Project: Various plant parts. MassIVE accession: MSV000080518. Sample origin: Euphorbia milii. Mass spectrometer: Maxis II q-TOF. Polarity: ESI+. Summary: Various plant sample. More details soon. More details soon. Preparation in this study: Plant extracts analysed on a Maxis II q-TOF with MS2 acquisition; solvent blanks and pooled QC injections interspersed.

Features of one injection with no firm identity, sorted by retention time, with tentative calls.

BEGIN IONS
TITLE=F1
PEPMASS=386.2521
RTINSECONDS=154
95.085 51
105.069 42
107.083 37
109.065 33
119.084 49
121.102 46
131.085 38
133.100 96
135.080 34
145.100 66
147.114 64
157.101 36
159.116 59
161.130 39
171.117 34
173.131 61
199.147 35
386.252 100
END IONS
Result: Tentative composition C20H36NO6+. Confidence 0.84.
Fragment ions: m/z 386.252 precursor | m/z 199.147 C15H19+ | m/z 173.131 C13H17+ | m/z 171.117 C13H15+ | m/z 159.116 C12H15+ | m/z 157.101 C12H13+ | m/z 145.100 C11H13+ | m/z 135.080 C9H11O+ | m/z 131.085 C10H11+ | m/z 119.084 C9H11+ | m/z 109.065 C7H9O+ | m/z 105.069 C8H9+ | m/z 95.085 C7H11+

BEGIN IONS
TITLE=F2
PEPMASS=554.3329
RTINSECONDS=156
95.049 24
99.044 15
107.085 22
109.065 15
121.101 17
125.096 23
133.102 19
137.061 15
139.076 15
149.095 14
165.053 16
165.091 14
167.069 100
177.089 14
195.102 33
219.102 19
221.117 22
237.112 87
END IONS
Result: Tentative composition C29H48NO9+. Confidence 0.56.
Fragment ions: m/z 237.112 C13H17O4+ | m/z 221.117 C13H17O3+ | m/z 219.102 C13H15O3+ | m/z 195.102 C11H15O3+ | m/z 177.089 C11H13O2+ | m/z 167.069 C9H11O3+ | m/z 165.091 C10H13O2+ | m/z 165.053 C9H9O3+ | m/z 149.095 C10H13O+ | m/z 139.076 C8H11O2+ | m/z 137.061 C8H9O2+ | m/z 125.096 C8H13O+ | m/z 109.065 C7H9O+ | m/z 107.085 C8H11+ | m/z 99.044 C5H7O2+ | m/z 95.049 C6H7O+

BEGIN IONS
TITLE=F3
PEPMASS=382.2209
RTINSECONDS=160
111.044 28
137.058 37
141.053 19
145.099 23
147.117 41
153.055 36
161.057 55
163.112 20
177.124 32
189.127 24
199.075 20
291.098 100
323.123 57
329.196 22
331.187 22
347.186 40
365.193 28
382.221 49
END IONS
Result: The ion is C18H33NNaO6+. This ion alone may not settle the call. Confidence 0.95.
Fragment ions: m/z 382.221 precursor | m/z 365.193 C18H30NaO6+ (NH3 lost) | m/z 199.075 C13H11O2+ | m/z 177.124 C10H18NaO+ | m/z 163.112 C11H15O+ | m/z 161.057 C8H10NaO2+ | m/z 153.055 C8H9O3+ | m/z 147.117 C11H15+ | m/z 111.044 C6H7O2+

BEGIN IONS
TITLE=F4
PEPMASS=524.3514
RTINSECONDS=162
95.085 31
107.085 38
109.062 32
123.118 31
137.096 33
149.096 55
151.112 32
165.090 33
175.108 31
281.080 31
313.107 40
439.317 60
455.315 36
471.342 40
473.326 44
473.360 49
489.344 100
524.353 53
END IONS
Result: Fragments with one fitting formula: 123.118 C9H15+. Formula: undetermined. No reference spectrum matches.

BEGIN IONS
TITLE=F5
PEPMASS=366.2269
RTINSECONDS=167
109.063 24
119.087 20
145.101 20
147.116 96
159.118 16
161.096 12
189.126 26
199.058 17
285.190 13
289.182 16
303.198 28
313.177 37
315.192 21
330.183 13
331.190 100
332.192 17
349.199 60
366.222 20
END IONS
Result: Tentative composition C20H32NO5+. Confidence 0.81.
Fragment ions: m/z 349.199 C20H29O5+ (NH3 lost) | m/z 331.190 C20H27O4+ (H2O + NH3 lost) | m/z 313.177 C20H25O3+ (2 H2O + NH3 lost) | m/z 303.198 C19H27O3+ (CH5NO2 lost) | m/z 289.182 C18H25O3+ (C2H7NO2 lost) | m/z 199.058 C9H11O5+ | m/z 189.126 C13H17O+ | m/z 161.096 C11H13O+ | m/z 159.118 C12H15+ | m/z 147.116 C11H15+ | m/z 145.101 C11H13+ | m/z 119.087 C9H11+ | m/z 109.063 C7H9O+

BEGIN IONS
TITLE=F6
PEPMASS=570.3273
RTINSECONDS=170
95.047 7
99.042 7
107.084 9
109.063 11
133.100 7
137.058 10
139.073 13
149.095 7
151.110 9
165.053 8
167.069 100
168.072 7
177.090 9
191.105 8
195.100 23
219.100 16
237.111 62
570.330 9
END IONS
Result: Tentative composition C29H48NO10+. A better scan would help confirm this. Confidence 0.66.
Fragment ions: m/z 570.330 precursor | m/z 237.111 C13H17O4+ | m/z 219.100 C13H15O3+ | m/z 195.100 C11H15O3+ | m/z 191.105 C12H15O2+ | m/z 177.090 C11H13O2+ | m/z 167.069 C9H11O3+ | m/z 165.053 C9H9O3+ | m/z 151.110 C10H15O+ | m/z 149.095 C10H13O+ | m/z 139.073 C8H11O2+ | m/z 137.058 C8H9O2+ | m/z 109.063 C7H9O+ | m/z 107.084 C8H11+ | m/z 99.042 C5H7O2+ | m/z 95.047 C6H7O+

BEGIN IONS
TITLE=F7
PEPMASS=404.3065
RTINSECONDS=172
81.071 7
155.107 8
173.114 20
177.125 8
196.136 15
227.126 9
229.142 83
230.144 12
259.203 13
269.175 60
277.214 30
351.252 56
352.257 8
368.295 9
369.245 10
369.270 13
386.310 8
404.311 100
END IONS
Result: Losses from the precursor: H2O + NH3 to 369.270. Fragments with one fitting formula: 81.071 C6H9+. Formula: undetermined. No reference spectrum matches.

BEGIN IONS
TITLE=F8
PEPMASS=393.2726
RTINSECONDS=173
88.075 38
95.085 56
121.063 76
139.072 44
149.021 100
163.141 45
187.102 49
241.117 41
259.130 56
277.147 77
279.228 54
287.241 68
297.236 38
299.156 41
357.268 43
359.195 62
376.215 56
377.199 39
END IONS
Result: Fragments with one fitting formula: 88.075 C4H10NO+. Formula: undetermined. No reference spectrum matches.

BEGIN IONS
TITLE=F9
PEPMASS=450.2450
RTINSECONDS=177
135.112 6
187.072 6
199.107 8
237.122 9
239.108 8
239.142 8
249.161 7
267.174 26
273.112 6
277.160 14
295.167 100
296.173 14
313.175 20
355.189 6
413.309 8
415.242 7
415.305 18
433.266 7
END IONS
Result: C24H36NO7+; most likely C24H32O7 as [M+NH4]+. No structure assigned. Some main peaks are unassigned, so the spectrum may be mixed.

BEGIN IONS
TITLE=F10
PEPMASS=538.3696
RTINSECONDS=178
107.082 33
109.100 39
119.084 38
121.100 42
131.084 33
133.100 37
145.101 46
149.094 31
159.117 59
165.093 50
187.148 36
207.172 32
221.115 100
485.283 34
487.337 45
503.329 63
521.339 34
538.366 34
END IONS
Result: Tentative composition C30H52NO7+. This ion alone may not settle the call. Confidence 0.73.
Fragment ions: m/z 221.115 C13H17O3+ | m/z 207.172 C14H23O+ | m/z 187.148 C14H19+ | m/z 159.117 C12H15+ | m/z 145.101 C11H13+ | m/z 131.084 C10H11+ | m/z 119.084 C9H11+ | m/z 109.100 C8H13+

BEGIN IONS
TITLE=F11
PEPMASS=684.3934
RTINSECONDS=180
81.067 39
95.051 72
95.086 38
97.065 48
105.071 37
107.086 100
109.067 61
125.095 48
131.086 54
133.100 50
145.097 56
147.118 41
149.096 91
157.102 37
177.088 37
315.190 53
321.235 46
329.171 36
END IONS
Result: Tentative composition C35H58NO12+. Confidence 0.54.
Fragment ions: m/z 329.171 C20H25O4+ | m/z 157.102 C12H13+ | m/z 149.096 C10H13O+ | m/z 147.118 C11H15+ | m/z 131.086 C10H11+ | m/z 125.095 C8H13O+ | m/z 107.086 C8H11+ | m/z 105.071 C8H9+ | m/z 97.065 C6H9O+ | m/z 95.086 C7H11+

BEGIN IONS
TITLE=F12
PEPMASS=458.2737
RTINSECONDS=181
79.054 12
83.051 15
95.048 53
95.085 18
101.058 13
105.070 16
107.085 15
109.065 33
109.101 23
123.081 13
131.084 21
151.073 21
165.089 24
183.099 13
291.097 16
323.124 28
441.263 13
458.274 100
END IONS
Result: Tentative composition C23H40NO8+. This ion alone may not settle the call. Confidence 0.51.
Fragment ions: m/z 458.274 precursor | m/z 165.089 C10H13O2+ | m/z 131.084 C10H11+ | m/z 123.081 C8H11O+ | m/z 109.101 C8H13+ | m/z 109.065 C7H9O+ | m/z 107.085 C8H11+ | m/z 105.070 C8H9+ | m/z 101.058 C5H9O2+ | m/z 95.085 C7H11+ | m/z 95.048 C6H7O+ | m/z 79.054 C6H7+

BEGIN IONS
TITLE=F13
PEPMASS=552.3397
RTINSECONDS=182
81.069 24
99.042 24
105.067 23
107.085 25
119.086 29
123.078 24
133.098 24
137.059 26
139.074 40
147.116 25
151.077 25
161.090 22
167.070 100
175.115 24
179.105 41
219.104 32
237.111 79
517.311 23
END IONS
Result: Formula: undetermined. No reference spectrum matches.

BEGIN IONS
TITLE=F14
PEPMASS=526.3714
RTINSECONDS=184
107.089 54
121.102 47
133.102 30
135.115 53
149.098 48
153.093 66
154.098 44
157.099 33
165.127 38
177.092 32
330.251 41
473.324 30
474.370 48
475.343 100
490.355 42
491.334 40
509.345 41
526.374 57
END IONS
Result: Losses from the precursor: NH3 to 509.345, H2O + NH3 to 491.334. Formula: undetermined. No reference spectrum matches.

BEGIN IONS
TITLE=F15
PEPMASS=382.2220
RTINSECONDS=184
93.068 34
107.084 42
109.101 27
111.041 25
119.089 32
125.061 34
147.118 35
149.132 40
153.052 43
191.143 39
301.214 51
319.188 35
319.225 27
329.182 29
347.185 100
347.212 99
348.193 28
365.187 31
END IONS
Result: Tentative composition C20H32NO6+. Confidence 0.77.
Fragment ions: m/z 347.185 C20H27O5+ (H2O + NH3 lost) | m/z 319.188 C19H27O4+ (CH5NO2 lost) | m/z 191.143 C13H19O+ | m/z 147.118 C11H15+ | m/z 125.061 C7H9O2+ | m/z 109.101 C8H13+ | m/z 107.084 C8H11+ | m/z 93.068 C7H9+
